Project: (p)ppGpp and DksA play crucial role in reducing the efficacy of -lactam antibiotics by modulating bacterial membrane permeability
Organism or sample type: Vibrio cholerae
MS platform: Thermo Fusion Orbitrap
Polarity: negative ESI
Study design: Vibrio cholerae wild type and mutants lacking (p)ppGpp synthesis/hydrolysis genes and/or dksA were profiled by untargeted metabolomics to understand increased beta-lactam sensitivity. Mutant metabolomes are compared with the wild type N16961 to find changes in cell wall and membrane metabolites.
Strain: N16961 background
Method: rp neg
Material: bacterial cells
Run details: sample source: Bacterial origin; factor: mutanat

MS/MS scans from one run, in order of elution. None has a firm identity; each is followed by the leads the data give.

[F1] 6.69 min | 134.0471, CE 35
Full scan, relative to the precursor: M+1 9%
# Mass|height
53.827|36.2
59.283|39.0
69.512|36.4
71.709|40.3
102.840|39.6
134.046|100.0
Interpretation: Best ion formula, uncertain: C5H4N5-. A better scan would help confirm this. Some main peaks are unassigned, so the spectrum may be mixed.

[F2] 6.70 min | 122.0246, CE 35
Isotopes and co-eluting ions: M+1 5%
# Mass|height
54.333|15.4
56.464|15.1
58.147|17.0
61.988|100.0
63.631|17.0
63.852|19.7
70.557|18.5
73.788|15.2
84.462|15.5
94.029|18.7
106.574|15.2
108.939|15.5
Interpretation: Best ion formula, uncertain: C6H4NO2-. A better scan would help confirm this. Some main peaks are unassigned, so the spectrum may be mixed.

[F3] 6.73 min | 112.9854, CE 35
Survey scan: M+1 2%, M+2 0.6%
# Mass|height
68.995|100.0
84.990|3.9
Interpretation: [M-H]- of C2HF3O2, probably Trifluoroacetic acid, O=C(O)C(F)(F)F. Likely class: Carboxylic acids and derivatives.
Peaks:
  m/z 68.995 CF3- loss of CO2
Ranked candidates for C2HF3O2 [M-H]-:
  Trifluoroacetic acid, O=C(O)C(F)(F)F, p=0.81
  none of these, p=0.19

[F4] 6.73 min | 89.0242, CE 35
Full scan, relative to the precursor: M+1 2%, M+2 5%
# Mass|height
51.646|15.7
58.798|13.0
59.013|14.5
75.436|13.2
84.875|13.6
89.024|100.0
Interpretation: The ion is C3H5O3-. May be an in-source fragment.

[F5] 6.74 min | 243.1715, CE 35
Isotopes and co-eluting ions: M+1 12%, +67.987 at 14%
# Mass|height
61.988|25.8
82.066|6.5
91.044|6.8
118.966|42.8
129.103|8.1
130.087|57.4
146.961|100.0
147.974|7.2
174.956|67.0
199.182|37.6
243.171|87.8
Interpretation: Best ion formula, uncertain: C12H23N2O3-. Some main peaks are unassigned, so the spectrum may be mixed.

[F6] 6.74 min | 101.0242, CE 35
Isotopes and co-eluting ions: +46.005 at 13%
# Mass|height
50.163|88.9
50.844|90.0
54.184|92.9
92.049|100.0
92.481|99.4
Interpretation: The ion is C4H5O3-. May be an in-source fragment. Some main peaks are unassigned, so the spectrum may be mixed.

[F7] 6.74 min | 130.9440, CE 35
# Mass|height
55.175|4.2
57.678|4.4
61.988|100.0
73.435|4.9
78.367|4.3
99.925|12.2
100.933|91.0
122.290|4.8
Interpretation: Likely inorganic or metal-containing ion. The spectrum may be mixed.

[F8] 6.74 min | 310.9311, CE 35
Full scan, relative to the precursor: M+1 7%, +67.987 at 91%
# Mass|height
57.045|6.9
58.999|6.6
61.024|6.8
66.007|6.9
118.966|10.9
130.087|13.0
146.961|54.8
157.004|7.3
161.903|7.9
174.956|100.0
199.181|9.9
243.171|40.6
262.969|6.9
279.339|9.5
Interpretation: Likely inorganic or metal-containing ion.

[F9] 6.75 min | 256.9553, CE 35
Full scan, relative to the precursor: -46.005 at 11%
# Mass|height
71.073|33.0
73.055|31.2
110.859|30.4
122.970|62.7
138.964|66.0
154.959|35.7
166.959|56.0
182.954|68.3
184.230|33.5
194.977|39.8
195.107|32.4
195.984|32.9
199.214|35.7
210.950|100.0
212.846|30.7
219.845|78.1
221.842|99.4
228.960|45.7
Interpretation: Likely inorganic or metal-containing ion.

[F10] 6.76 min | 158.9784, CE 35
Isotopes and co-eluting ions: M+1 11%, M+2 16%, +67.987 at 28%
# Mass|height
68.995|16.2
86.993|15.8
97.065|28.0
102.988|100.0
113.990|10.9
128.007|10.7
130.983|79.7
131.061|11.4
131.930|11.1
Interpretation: Precursor loses CO to 130.983.

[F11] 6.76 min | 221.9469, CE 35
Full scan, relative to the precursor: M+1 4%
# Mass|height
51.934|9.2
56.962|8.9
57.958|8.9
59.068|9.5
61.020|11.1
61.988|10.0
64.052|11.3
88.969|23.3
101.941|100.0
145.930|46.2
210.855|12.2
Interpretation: Likely metal adduct ion.

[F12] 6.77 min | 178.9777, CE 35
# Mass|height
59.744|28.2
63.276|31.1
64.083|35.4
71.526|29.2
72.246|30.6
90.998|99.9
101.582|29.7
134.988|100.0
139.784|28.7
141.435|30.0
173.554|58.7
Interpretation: Likely inorganic or metal-containing ion. A better scan would help confirm this.

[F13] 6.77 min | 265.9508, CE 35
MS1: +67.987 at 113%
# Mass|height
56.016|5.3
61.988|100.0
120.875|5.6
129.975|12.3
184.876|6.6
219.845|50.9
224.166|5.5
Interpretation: Probably not a sample metabolite as such: salt cluster ion, C3H3NO9Na3-.

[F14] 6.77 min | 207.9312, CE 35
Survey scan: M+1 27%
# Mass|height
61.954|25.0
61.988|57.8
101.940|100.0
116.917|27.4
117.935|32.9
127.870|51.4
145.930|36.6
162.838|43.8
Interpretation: Likely inorganic or metal-containing ion.

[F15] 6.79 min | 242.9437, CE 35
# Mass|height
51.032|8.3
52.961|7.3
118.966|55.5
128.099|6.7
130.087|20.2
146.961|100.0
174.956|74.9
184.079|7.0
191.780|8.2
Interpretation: Likely inorganic or metal-containing ion. A better scan would help confirm this. The spectrum may be mixed.

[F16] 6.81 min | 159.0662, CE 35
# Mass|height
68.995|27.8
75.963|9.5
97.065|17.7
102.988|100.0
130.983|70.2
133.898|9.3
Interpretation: Best ion formula, uncertain: C7H11O4-. This spectrum alone may not be enough to confirm it. Some main peaks are unassigned, so the spectrum may be mixed. The spectrum may be mixed.

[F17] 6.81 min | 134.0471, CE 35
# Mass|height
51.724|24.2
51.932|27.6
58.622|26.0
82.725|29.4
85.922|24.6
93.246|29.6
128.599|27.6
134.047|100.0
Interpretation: Best ion formula, uncertain: C5H4N5-. A better scan would help confirm this. Some main peaks are unassigned, so the spectrum may be mixed.

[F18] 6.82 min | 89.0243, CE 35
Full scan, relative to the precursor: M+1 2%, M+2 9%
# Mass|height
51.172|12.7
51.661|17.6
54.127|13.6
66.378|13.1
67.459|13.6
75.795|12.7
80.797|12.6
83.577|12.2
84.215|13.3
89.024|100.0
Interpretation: The ion is C3H5O3-. A better scan would help confirm this.

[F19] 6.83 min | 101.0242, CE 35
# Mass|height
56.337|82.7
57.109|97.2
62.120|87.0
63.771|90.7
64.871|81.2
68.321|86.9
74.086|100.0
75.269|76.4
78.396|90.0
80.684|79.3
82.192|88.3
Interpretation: Best ion formula, uncertain: C4H5O3-. May be an in-source fragment. Some main peaks are unassigned, so the spectrum may be mixed. The spectrum may be mixed.

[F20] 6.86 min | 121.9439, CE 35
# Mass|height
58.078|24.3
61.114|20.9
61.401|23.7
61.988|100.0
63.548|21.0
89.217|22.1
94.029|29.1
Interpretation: Likely inorganic or metal-containing ion. A better scan would help confirm this. The spectrum may be mixed.

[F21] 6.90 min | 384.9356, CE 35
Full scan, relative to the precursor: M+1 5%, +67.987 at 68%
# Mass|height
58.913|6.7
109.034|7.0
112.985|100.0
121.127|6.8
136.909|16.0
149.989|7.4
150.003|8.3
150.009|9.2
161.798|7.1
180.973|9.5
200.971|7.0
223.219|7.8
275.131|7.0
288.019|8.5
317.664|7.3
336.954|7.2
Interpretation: Likely inorganic or metal-containing ion.

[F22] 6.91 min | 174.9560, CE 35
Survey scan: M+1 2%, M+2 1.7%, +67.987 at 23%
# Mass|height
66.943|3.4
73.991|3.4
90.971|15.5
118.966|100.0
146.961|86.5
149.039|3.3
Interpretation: Probably not a sample metabolite as such: calcium adduct ion, CaC3H3O6-.

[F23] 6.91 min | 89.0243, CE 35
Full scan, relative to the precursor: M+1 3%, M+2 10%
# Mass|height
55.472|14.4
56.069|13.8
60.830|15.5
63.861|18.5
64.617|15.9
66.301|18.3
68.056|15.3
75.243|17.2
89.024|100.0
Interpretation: The ion is C3H5O3-. A better scan would help confirm this. Some main peaks are unassigned, so the spectrum may be mixed.

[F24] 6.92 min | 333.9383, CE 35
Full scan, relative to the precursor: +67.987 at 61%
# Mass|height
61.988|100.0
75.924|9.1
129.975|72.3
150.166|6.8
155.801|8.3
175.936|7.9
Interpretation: Probably not a sample metabolite as such: salt cluster ion, C4NO7F6Na2-. A better scan would help confirm this.

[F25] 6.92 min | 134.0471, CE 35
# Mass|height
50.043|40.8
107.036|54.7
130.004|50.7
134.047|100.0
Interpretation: Best ion formula, uncertain: C5H4N5-.
